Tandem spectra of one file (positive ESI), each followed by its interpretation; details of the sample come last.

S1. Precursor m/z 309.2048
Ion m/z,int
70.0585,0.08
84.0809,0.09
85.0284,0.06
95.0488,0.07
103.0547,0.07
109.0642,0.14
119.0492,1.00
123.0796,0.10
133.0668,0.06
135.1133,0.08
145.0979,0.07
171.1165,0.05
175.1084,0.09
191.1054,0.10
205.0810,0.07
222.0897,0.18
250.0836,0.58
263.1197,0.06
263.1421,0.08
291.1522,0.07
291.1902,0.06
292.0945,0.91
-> Small ions: 103.0547 C8H7+, 85.0284 C4H5O2+, 84.0809 C5H10N+.

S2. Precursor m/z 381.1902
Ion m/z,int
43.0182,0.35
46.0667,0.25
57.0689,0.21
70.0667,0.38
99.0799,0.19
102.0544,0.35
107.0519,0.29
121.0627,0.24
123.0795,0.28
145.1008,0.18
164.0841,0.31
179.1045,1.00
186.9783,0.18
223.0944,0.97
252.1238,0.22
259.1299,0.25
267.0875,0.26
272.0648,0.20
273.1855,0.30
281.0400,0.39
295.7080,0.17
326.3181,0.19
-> Small ions: 145.1008 C11H13+, 102.0544 C4H8NO2+, 57.0689 C4H9+, 43.0182 C2H3O+.

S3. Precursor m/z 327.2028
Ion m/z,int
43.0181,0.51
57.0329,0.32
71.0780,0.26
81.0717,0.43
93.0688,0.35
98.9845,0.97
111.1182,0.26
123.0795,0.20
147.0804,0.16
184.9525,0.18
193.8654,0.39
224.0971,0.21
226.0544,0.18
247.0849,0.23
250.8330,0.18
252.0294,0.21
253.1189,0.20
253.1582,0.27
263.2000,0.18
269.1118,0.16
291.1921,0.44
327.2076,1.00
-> Small ions: 57.0329 C3H5O+, 43.0181 C2H3O+.

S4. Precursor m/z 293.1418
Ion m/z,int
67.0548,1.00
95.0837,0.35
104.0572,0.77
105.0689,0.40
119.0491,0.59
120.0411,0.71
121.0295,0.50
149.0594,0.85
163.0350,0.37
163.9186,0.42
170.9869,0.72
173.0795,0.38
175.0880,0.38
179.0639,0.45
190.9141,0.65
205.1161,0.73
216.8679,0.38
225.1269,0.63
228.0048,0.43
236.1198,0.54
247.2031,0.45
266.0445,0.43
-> Small ions: 67.0548 C5H7+.

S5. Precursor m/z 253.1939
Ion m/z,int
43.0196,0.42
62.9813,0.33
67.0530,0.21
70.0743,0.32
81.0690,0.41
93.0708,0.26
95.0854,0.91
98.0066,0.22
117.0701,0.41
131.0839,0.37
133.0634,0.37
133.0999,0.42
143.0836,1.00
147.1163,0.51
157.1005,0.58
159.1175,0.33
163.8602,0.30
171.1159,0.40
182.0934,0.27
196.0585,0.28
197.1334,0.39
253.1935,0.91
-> Best ion formula, uncertain: C19H25+. The call may need more than this one scan. Much of the strong signal is not assigned to this ion.

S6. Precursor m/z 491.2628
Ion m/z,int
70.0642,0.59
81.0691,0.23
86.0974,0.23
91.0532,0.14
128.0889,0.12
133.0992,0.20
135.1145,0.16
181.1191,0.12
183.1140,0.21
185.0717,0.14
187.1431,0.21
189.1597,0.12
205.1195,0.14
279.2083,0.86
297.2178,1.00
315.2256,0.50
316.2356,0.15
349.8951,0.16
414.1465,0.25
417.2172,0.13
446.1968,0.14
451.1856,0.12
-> Small ions: 86.0974 C5H12N+, 70.0642 C4H8N+. Commonly read as 86.0974 (leucine or isoleucine immonium), 70.0642 (proline immonium), though other structures fit.

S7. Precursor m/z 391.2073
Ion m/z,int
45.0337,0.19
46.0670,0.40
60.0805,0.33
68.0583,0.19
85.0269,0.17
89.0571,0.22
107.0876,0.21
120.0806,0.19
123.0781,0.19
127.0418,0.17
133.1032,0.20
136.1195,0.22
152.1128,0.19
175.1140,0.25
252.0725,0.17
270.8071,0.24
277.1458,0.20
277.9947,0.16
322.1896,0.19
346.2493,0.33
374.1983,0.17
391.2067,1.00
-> Small ions: 120.0806 C8H10N+, 60.0805 C3H10N+, 45.0337 C2H5O+. Commonly read as 120.0806 (phenylalanine immonium), though other structures fit.

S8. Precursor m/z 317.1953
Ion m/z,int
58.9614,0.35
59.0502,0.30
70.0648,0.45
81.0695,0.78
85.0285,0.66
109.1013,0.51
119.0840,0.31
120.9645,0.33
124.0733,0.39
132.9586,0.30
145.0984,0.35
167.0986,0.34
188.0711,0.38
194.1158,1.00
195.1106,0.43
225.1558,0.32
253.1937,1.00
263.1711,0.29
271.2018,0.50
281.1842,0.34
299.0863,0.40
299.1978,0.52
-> Small ions: 109.1013 C8H13+, 85.0285 C4H5O2+, 81.0695 C6H9+, 70.0648 C4H8N+, 59.0502 C3H7O+. Commonly read as 70.0648 (proline immonium), though other structures fit.

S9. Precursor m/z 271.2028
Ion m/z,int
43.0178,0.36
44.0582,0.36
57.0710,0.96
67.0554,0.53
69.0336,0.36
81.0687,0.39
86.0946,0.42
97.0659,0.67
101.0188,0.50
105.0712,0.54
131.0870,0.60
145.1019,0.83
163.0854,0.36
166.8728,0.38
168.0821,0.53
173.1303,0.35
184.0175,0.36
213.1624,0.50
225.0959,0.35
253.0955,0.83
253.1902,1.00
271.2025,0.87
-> Small ions: 57.0710 C4H9+, 43.0178 C2H3O+.

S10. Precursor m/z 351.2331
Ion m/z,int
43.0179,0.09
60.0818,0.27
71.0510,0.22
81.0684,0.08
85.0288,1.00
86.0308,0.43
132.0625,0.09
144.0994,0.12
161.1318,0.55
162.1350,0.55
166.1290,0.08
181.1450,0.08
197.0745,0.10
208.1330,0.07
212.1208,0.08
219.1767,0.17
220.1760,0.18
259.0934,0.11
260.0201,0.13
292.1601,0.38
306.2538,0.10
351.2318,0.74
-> Neutral losses: C3H9N to 292.1601. Small ions: 161.1318 C12H17+, 85.0288 C4H5O2+, 60.0818 C3H10N+, 43.0179 C2H3O+. Commonly read as 85.0288 (the acylcarnitine marker), though other structures fit.

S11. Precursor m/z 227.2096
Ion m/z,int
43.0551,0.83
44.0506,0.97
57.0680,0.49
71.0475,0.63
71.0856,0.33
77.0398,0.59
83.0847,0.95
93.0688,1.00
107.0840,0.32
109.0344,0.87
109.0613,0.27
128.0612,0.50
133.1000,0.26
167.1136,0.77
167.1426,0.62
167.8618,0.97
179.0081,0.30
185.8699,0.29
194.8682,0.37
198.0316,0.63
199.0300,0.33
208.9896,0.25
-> Small ions: 83.0847 C6H11+.

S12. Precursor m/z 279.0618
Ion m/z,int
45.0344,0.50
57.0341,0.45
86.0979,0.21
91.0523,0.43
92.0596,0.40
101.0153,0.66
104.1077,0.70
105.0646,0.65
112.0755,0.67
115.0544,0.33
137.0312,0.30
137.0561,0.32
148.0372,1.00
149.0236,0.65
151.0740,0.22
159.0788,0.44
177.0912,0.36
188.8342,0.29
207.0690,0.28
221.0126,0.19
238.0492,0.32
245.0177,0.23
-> Small ions: 115.0544 C9H7+, 105.0646 C3H9N2O2+, 57.0341 C3H5O+, 45.0344 C2H5O+.

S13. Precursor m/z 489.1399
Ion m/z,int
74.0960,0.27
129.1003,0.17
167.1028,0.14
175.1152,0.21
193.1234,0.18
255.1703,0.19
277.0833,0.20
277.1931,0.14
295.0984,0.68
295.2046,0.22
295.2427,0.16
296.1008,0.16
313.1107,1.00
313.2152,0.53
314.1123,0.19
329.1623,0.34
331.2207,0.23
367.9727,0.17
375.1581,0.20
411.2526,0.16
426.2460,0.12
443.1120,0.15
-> Small ions: 74.0960 C4H12N+.

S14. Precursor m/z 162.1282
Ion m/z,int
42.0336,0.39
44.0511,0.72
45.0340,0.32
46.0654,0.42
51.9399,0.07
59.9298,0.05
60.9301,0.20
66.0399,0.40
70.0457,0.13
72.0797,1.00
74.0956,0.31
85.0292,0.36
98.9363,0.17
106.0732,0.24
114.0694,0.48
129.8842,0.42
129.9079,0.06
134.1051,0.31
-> Small ions: 72.0797 C4H10N+, 42.0336 C2H4N+.

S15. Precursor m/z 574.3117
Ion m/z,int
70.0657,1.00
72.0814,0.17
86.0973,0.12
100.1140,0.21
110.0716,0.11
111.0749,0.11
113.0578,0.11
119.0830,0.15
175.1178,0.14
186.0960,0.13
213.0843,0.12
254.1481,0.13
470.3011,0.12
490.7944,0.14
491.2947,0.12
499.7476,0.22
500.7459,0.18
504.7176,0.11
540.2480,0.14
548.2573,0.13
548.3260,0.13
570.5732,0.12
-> Small ions: 86.0973 C5H12N+, 72.0814 C4H10N+, 70.0657 C4H8N+. Commonly read as 70.0657 (proline immonium), though other structures fit.

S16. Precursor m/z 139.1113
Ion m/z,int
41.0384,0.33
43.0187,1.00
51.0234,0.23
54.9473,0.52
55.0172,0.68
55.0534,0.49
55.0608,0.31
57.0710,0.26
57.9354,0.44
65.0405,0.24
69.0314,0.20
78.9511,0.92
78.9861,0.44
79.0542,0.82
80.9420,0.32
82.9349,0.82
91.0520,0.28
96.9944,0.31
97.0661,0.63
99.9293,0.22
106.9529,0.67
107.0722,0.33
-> Composition C9H15O+; not identified further. Much of the strong signal is not assigned to this ion.

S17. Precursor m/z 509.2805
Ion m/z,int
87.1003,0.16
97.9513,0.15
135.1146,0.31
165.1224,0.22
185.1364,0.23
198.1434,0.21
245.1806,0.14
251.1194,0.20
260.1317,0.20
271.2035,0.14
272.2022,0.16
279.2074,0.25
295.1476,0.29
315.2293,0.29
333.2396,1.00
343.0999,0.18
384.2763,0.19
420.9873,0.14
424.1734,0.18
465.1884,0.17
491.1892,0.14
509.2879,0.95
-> Small ions: 165.1224 C6H17N2O3+.

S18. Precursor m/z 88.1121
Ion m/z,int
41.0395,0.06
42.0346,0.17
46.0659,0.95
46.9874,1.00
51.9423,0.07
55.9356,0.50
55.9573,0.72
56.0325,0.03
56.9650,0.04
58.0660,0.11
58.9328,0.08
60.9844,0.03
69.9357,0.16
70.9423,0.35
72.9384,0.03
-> C5H14N+; most likely C5H13N as [M+H]+. No structure assigned. Much of the strong signal is not assigned to this ion.

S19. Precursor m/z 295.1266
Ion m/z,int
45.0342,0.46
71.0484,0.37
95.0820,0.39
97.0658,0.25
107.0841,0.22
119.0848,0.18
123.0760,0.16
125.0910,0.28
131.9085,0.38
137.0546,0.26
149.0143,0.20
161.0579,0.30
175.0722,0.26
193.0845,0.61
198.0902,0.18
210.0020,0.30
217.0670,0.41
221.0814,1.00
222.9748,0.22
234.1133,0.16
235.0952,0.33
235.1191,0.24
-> Small ions: 97.0658 C6H9O+, 45.0342 C2H5O+.

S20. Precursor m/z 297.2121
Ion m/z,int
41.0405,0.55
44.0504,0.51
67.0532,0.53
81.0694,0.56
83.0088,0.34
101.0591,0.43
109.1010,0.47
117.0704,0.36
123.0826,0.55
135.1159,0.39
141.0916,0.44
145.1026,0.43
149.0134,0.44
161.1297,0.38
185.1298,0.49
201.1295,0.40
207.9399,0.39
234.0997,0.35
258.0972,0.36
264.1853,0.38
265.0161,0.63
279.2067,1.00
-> Small ions: 81.0694 C6H9+, 44.0504 C2H6N+.

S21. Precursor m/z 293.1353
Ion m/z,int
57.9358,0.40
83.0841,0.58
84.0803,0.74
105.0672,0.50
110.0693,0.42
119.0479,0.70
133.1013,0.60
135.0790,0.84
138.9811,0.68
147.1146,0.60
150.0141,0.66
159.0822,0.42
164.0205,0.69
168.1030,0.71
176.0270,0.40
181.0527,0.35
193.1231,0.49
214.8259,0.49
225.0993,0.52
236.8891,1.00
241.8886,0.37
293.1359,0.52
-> Small ions: 133.1013 C10H13+, 84.0803 C5H10N+. Commonly read as 84.0803 (lysine or pipecolate immonium), though other structures fit.

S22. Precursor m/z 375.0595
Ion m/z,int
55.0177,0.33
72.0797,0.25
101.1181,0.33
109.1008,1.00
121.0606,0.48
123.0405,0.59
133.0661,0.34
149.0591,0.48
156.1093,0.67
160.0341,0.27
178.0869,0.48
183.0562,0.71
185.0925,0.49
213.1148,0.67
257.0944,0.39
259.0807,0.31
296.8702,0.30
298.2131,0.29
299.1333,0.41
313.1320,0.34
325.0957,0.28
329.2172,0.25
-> Small ions: 109.1008 C8H13+, 72.0797 C4H10N+, 55.0177 C3H3O+.

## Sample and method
Species: Homo sapiens
Mass spectrometer: 6545 Q-TOF LC/MS
Project: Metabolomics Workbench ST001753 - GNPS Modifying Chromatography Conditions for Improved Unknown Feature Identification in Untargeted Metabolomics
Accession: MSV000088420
